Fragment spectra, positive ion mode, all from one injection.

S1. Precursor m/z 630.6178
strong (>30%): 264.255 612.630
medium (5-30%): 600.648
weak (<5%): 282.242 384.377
Tentative composition C42H80NO2+. This scan alone may not settle the call. Much of the strong signal is not assigned to this ion. Retention 57.3 min.

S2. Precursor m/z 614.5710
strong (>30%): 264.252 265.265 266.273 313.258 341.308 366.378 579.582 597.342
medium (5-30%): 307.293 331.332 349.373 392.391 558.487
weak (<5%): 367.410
Tentative composition C37H76NO5+. Retention 57.3 min.

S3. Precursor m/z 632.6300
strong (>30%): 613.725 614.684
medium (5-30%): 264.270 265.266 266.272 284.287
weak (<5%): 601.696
Tentative composition C42H82NO2+. This scan alone may not settle the call. Much of the strong signal is not assigned to this ion. Retention 57.3 min.

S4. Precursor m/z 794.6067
strong (>30%): 184.018 653.599 [C41H82O3P+] 735.603 [C45H84O5P+]
medium (5-30%): 521.478 523.533 549.534 614.685
weak (<5%): 264.296
Tentative composition C46H85NO7P+. This scan alone may not settle the call. Retention 57.4 min.

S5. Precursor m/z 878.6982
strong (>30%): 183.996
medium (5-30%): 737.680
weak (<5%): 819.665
Tentative composition C52H97NO7P+. Retention 57.4 min.

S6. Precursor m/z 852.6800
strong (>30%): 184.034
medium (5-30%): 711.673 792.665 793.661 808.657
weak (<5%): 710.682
Tentative composition C50H95NO7P+. This scan alone may not settle the call. Retention 57.5 min.

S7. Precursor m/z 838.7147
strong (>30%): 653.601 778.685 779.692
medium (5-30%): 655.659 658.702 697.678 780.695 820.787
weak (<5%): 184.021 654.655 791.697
Tentative composition C50H96NO8+. This scan alone may not settle the call. Retention 57.6 min.

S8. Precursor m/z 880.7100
strong (>30%): 184.008 739.720
medium (5-30%): 185.006 186.027 621.541 749.707 [C51H91NO2+•] 793.580 798.703 821.616 862.690 863.590
weak (<5%): 738.799
Lipid PC O-44:4 (C52H98NO7P, [M+H]+); chains and positions are not fixed. This scan alone may not settle the call. Retention 57.8 min.

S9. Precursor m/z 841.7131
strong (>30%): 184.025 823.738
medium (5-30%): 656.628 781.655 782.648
Tentative composition C49H98N2O6P+. Retention 57.9 min.

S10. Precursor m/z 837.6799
strong (>30%): 146.982 [C2H5NaO4P+] 654.615
medium (5-30%): 184.073 614.623
weak (<5%): 837.688 [precursor]
Likely the lipid SM 42:1;O2 (C47H95N2O6P, [M+Na]+). Retention 57.9 min.

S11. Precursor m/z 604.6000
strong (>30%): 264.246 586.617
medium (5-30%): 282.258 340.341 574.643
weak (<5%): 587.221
Tentative composition C40H78NO2+. This scan alone may not settle the call. Much of the strong signal is not assigned to this ion. Retention 58.0 min.

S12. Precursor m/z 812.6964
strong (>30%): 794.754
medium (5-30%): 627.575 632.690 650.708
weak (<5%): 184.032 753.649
Composition C48H94NO8+; not identified further. This scan alone may not settle the call. Much of the strong signal is not assigned to this ion. Retention 58.1 min.

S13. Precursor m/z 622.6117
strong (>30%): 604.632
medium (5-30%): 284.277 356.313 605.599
Tentative composition C40H80NO3+. Much of the strong signal is not assigned to this ion. Retention 58.1 min.

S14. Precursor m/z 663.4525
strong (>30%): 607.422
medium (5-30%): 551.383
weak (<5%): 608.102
Composition C42H64O4P+; not identified further. This scan alone may not settle the call. Retention 58.2 min.

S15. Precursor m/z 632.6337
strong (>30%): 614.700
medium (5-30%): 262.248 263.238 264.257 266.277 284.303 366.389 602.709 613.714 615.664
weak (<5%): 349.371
Tentative composition C42H82NO2+. This scan alone may not settle the call. Retention 58.4 min.

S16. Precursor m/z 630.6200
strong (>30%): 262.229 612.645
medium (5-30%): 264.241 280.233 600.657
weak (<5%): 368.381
Composition C42H80NO2+; not identified further. This scan alone may not settle the call. Much of the strong signal is not assigned to this ion. Retention 58.5 min.

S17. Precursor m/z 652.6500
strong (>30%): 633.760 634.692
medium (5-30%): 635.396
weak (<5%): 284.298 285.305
Tentative composition C42H84NO3+. The selected precursor is its M+2 isotope peak. Retention 58.5 min.

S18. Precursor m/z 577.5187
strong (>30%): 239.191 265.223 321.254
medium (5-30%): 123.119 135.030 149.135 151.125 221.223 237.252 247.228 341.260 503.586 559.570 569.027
Tentative composition C37H69O4+. Much of the strong signal is not assigned to this ion. Retention 58.5 min.

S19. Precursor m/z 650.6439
strong (>30%): 284.295 [C18H38NO+] 632.634 [C42H82NO2+]
medium (5-30%): 266.284 [C18H36N+] 268.300 [C18H38N+] 302.306 [C18H40NO2+] 614.624 [C42H80NO+] 650.645 [precursor]
Tentatively the lipid Cer 42:1;O2 (C42H83NO3, [M+H]+). Retention 58.6 min.

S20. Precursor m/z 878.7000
strong (>30%): 184.004 737.681 [C50H89O3+]
weak (<5%): 738.328 819.765
Tentative composition C52H97NO7P+. This scan alone may not settle the call. Retention 58.6 min.

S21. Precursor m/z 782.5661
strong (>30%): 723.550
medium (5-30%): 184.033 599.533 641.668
Tentatively the lipid PC 34:1 (C42H82NO8P, [M+Na]+). Retention 58.7 min.

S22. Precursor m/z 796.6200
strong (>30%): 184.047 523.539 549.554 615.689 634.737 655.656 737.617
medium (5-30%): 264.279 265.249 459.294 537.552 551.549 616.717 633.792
Tentative composition C46H87NO7P+. Retention 58.9 min.

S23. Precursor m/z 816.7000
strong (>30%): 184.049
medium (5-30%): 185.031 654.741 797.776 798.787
Tentative composition C47H96N2O6P+. The selected precursor is its M+1 isotope peak. Retention 59.0 min.

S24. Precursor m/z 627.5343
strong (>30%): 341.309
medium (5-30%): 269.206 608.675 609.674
Tentative composition C41H71O4+. This scan alone may not settle the call. Much of the strong signal is not assigned to this ion. Retention 59.2 min.

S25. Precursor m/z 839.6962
strong (>30%): 656.632 780.625 [C44H88NNaO6P+]
medium (5-30%): 146.982 [C2H5NaO4P+] 184.073 634.650 [C42H84NO2+] 655.617 839.702 [precursor]
Ion C47H97N2NaO6P+, likely [M+Na]+ of C47H97N2O6P; structure open. Likely class: Sphingolipids. Retention 59.2 min.

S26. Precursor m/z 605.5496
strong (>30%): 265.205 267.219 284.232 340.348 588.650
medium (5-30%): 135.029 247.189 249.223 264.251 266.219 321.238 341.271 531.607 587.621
Tentative composition C39H73O4+. Much of the strong signal is not assigned to this ion. Retention 59.3 min.

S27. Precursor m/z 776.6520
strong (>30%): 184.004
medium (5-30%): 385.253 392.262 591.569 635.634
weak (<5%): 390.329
Tentative composition C44H91NO7P+. This scan alone may not settle the call. Retention 59.4 min.

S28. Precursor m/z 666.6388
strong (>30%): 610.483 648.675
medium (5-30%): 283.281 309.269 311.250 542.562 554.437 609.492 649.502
Tentative composition C42H84NO4+. Much of the strong signal is not assigned to this ion. Retention 59.4 min.

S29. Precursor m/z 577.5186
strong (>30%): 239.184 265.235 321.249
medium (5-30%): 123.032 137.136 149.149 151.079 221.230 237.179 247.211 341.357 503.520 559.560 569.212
Composition C37H69O4+; not identified further. This scan alone may not settle the call. Much of the strong signal is not assigned to this ion. Retention 59.5 min.

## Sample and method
Organism: Homo sapiens
Mass spectrometer: LTQ Orbitrap Velos
Study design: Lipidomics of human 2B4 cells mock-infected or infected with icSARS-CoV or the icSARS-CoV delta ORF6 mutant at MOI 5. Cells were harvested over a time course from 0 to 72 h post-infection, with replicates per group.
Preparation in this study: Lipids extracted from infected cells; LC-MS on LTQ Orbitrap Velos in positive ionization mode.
Time: 48 h post-infection
Strain: 2B4
Material: cells
Method: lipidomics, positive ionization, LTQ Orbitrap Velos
Dose: MOI 5
Treatment: icSARS-CoV infection
Dataset: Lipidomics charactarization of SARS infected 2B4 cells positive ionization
